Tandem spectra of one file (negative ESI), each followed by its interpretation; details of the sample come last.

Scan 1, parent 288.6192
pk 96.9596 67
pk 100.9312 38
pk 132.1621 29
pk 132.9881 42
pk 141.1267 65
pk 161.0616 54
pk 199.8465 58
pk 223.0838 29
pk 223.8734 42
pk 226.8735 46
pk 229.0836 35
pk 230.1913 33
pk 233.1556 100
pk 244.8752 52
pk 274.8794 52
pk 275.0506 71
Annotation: Reads as multiply charged ion. This ion alone may not settle the call. The spectrum may be mixed. Retention 7.7 min. Collision energy 15.

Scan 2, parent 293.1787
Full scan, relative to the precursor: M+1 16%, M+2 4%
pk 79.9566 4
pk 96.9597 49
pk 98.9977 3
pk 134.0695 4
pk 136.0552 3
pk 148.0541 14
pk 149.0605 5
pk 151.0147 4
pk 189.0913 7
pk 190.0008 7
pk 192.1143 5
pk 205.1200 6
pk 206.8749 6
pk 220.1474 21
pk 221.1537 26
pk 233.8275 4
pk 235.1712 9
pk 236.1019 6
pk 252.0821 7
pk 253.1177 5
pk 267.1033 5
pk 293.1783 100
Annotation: Likely formula C14H30O4S ([M-H]-, ion C14H29O4S-). Retention 7.7 min. Collision energy 15.

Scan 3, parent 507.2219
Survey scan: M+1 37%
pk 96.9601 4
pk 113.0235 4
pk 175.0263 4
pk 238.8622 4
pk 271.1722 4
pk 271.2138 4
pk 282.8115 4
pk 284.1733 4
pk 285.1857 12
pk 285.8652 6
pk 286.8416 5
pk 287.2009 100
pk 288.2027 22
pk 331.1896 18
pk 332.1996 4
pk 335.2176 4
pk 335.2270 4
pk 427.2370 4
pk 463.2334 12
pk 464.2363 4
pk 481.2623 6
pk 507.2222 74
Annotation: Ion formula probably C26H35O10-. Retention 7.7 min. Collision energy 15.
Peak formulas, by exact mass: 113.0235: C5H5O3-; 285.1857: C19H25O2-; 287.2009: C19H27O2-; 331.1896: C20H27O4-; 463.2334: C25H35O8- (CO2 lost); 507.2222: C26H35O10- precursor

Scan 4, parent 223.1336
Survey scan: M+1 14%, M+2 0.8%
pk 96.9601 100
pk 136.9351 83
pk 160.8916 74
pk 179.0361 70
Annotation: The ion is C13H19O3-. This scan alone may not settle the call. Much of the strong signal is not assigned to this ion. Retention 7.8 min. Collision energy 15.

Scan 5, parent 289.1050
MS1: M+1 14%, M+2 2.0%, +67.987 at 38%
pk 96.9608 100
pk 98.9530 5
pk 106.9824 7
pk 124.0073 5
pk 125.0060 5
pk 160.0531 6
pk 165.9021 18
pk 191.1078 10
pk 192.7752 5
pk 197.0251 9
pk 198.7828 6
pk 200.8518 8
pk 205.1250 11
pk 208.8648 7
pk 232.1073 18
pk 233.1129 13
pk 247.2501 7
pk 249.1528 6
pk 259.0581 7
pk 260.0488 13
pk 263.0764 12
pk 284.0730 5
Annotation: The ion is C14H18NaO5-. This ion alone may not settle the call. Much of the strong signal is not assigned to this ion. Retention 7.8 min. Collision energy 15.

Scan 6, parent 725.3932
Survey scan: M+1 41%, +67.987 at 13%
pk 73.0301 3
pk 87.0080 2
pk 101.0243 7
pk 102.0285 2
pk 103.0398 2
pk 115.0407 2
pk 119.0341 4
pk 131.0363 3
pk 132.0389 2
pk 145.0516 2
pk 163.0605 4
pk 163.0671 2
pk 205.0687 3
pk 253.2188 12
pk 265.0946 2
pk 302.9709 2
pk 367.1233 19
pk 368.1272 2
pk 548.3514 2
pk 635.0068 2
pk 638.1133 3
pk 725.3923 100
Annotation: Small ions: 115.0407 C5H7O3-, 103.0398 C4H7O3-, 101.0243 C4H5O3-, 87.0080 C3H3O3-, 73.0301 C3H5O2-. Retention 7.9 min. Collision energy 15.

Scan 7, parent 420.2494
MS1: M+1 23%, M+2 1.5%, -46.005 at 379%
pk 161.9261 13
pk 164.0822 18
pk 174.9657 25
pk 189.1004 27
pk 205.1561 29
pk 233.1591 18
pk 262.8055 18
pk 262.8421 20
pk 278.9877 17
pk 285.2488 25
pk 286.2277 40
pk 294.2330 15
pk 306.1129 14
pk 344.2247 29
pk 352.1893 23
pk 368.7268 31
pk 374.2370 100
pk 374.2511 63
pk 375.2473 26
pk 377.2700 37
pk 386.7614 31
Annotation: Ion formula probably C22H34N3O5-. This scan alone may not settle the call. Retention 7.9 min. Collision energy 15.

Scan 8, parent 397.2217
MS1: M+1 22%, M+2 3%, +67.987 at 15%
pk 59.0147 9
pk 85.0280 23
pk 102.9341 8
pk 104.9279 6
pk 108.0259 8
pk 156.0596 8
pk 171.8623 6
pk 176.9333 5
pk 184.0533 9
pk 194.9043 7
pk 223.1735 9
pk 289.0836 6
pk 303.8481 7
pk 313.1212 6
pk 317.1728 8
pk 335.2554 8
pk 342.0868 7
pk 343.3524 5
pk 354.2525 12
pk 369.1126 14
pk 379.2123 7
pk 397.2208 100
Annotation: Ion formula probably C21H33O7-. Retention 7.9 min. Collision energy 15.

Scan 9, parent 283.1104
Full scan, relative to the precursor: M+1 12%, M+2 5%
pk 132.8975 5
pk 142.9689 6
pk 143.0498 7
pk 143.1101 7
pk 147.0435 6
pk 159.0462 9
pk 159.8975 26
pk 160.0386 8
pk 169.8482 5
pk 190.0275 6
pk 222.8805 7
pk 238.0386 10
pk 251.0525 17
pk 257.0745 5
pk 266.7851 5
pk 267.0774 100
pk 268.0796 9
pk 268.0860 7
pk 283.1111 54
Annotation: Candidate ion formulas, none certain: C14H20O4P-, score 0.37. Retention 7.9 min. Collision energy 15.

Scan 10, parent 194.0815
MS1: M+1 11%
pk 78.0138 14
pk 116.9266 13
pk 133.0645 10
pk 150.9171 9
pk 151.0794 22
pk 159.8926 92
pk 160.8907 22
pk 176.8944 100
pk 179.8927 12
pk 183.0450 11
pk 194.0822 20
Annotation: The ion is C10H12NO3-. This scan alone may not settle the call. Much of the strong signal is not assigned to this ion. Retention 8.0 min. Collision energy 15.

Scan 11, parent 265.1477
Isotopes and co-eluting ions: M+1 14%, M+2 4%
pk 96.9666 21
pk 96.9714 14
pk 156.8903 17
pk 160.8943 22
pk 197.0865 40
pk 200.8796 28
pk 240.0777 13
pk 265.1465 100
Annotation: Ion formula probably C12H25O4S-. This scan alone may not settle the call. Retention 8.0 min. Collision energy 15.

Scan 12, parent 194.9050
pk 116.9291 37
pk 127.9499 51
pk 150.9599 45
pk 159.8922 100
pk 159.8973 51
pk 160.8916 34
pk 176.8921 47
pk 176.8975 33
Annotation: Reads as inorganic or metal-containing ion. The spectrum may be mixed. Retention 8.1 min. Collision energy 15.

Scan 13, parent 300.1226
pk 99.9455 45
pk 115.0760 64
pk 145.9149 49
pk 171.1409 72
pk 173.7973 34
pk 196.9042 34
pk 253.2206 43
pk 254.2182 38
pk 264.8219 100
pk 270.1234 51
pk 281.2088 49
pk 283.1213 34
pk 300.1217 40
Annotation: Ion formula probably C17H18NO4-. This scan alone may not settle the call. Much of the strong signal is not assigned to this ion. Retention 8.2 min. Collision energy 15.

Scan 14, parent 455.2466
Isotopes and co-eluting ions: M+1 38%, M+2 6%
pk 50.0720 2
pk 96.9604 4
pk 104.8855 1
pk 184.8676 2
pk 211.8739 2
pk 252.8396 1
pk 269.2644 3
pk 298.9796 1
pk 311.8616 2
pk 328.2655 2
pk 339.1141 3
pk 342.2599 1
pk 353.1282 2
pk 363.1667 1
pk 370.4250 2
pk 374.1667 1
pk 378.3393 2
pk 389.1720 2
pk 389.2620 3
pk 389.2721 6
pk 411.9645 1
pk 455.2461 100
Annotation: The ion is C24H39O6S-. This scan alone may not settle the call. Retention 8.2 min. Collision energy 15.

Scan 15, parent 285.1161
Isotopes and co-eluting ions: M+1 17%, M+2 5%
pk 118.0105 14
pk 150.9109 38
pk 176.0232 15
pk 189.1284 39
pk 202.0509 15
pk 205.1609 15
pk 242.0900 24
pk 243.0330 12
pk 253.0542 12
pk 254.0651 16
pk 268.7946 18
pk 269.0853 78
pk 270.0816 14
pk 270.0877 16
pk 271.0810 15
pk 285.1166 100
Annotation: The ion is C14H21O4S-. This scan alone may not settle the call. Retention 8.3 min. Collision energy 15.

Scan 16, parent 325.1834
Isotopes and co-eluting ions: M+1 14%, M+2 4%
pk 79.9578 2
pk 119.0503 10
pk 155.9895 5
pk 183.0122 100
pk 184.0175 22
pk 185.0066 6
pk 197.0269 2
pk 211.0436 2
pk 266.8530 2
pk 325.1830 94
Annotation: Tentatively 4-dodecan-6-ylbenzenesulfonic acid, CCCCCCC(CCCCC)c1ccc(S(=O)(=O)O)cc1 or a related isomer (C18H30O3S, [M-H]-). Class: Benzene and substituted derivatives. This scan alone may not settle the call. Retention 8.4 min. Collision energy 15.
Peak formulas, by exact mass: 119.0503: C8H7O-; 183.0122: C8H7O3S-; 325.1830: C18H29O3S- precursor
Possible structures for C18H30O3S [M-H]- (probability): 0.30 4-dodecan-3-ylbenzenesulfonic acid, CCCCCCCCCC(CC)c1ccc(S(=O)(=O)O)cc1; 0.08 4-dodecan-2-ylbenzenesulfonic acid, CCCCCCCCCCC(C)c1ccc(S(=O)(=O)O)cc1; 0.03 4-dodecan-6-ylbenzenesulfonic acid, CCCCCCC(CCCCC)c1ccc(S(=O)(=O)O)cc1; 0.03 4-(4,6,8-trimethylnonan-3-yl)benzenesulfonic acid, CCC(c1ccc(S(=O)(=O)O)cc1)C(C)CC(C)CC(C)C; 0.56 something else

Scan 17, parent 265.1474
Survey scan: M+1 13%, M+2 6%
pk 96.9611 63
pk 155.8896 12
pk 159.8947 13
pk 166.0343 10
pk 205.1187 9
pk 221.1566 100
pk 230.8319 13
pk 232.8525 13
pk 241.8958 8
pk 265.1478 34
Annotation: Ion formula probably C12H25O4S-. Class: Organic sulfuric acids and derivatives. Retention 8.6 min. Collision energy 15.
Peak formulas, by exact mass: 96.9611: HO4S-; 221.1566: C11H25O2S- (CO2 lost); 265.1478: C12H25O4S- precursor
Possible structures for C12H26O4S [M-H]- (probability): 0.29 Dodecyl sulfate, CCCCCCCCCCCCOS(=O)(=O)O; 0.71 something else

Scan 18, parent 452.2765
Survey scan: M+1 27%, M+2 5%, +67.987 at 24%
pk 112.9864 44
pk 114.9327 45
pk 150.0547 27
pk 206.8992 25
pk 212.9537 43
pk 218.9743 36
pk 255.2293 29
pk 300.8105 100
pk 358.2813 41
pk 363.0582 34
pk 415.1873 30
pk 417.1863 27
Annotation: The ion is C21H43NO7P-. This scan alone may not settle the call. Much of the strong signal is not assigned to this ion. Retention 8.7 min. Collision energy 15.

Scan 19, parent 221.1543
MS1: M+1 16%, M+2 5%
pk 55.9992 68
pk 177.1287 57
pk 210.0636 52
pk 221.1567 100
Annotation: Ion formula probably C14H21O2-. Retention 8.7 min. Collision energy 15.

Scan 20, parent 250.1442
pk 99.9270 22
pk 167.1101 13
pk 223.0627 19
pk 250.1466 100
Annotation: Ion formula probably C14H20NO3-. This scan alone may not settle the call. Retention 9.0 min. Collision energy 15.

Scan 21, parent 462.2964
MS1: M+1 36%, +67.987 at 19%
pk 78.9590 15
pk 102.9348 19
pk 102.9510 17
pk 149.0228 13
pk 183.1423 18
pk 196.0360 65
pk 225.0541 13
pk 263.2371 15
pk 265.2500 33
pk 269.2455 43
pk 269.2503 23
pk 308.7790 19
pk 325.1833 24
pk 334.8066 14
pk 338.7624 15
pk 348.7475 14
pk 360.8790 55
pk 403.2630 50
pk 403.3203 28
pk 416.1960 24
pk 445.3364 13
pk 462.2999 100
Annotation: The ion is C23H45NO6P-. This scan alone may not settle the call. Retention 9.1 min. Collision energy 15.

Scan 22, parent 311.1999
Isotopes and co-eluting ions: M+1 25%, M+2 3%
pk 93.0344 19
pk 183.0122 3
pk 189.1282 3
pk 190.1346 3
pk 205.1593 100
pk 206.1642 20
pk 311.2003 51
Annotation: Ion formula probably C21H27O2-. This scan alone may not settle the call. Retention 9.3 min. Collision energy 15.
Peak formulas, by exact mass: 93.0344: C6H5O-; 205.1593: C14H21O-; 311.2003: C21H27O2- precursor

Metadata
Instrument: Waters SYNAPT G2-S
